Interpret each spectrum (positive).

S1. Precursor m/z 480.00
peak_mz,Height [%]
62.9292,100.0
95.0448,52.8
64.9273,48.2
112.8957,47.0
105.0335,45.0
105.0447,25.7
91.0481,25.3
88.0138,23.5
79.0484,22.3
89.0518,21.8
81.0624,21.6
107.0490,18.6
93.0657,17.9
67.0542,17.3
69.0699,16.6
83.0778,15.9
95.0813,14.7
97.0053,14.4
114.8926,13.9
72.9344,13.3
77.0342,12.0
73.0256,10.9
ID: Likely inorganic or metal-containing ion. A better scan would help confirm this. Eluted at 574 s.

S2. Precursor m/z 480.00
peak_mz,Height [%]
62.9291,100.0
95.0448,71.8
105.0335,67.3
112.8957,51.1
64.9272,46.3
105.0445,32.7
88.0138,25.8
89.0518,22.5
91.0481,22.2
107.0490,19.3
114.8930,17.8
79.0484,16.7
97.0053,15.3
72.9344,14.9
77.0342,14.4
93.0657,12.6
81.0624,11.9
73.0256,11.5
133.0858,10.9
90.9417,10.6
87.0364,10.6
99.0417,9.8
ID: Likely inorganic or metal-containing ion. A better scan would help confirm this. Eluted at 575 s.

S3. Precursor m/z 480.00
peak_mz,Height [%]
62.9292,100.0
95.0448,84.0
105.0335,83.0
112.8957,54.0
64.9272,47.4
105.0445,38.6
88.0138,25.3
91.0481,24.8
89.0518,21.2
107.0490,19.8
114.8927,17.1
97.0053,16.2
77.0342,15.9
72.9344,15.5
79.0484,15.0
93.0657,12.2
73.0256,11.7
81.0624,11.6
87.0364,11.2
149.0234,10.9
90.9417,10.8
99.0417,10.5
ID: Likely inorganic or metal-containing ion. A better scan would help confirm this. Eluted at 576 s.

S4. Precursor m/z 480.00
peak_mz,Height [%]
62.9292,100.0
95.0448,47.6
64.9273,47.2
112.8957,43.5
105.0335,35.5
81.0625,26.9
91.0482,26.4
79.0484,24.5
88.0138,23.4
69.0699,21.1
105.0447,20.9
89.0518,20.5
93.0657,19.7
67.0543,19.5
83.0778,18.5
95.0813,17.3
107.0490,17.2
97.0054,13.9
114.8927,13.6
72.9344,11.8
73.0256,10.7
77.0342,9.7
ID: Likely inorganic or metal-containing ion. A better scan would help confirm this. Eluted at 573 s.

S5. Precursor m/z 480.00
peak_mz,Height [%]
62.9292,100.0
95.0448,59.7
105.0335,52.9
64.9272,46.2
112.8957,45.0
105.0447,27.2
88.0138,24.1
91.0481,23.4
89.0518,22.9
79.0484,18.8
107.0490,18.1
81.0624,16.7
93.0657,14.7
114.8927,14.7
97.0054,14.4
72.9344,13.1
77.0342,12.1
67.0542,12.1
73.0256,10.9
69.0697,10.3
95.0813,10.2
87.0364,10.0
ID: Likely inorganic or metal-containing ion. A better scan would help confirm this. Eluted at 574 s.

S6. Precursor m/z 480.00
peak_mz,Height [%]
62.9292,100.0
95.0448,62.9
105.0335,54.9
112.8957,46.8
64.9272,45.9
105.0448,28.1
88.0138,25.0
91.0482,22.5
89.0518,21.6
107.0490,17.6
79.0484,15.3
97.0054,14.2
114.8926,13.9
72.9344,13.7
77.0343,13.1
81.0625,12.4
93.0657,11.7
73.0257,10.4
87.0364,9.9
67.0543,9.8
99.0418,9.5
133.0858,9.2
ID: Likely inorganic or metal-containing ion. A better scan would help confirm this. Eluted at 575 s.

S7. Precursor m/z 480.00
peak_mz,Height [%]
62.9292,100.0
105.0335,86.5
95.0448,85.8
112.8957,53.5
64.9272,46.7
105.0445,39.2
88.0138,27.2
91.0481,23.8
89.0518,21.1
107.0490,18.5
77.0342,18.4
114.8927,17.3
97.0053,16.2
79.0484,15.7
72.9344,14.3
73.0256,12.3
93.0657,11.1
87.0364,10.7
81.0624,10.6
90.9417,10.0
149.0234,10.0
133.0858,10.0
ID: Likely inorganic or metal-containing ion. A better scan would help confirm this. Eluted at 577 s.

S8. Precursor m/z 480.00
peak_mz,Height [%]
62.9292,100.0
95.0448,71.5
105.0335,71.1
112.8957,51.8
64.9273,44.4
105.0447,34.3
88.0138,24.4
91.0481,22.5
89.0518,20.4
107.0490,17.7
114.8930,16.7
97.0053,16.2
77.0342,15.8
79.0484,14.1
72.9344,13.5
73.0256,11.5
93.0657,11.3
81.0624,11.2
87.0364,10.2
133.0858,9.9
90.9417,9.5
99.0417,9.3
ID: Likely inorganic or metal-containing ion. A better scan would help confirm this. Eluted at 576 s.

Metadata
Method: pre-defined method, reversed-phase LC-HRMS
Run type: blank
MassIVE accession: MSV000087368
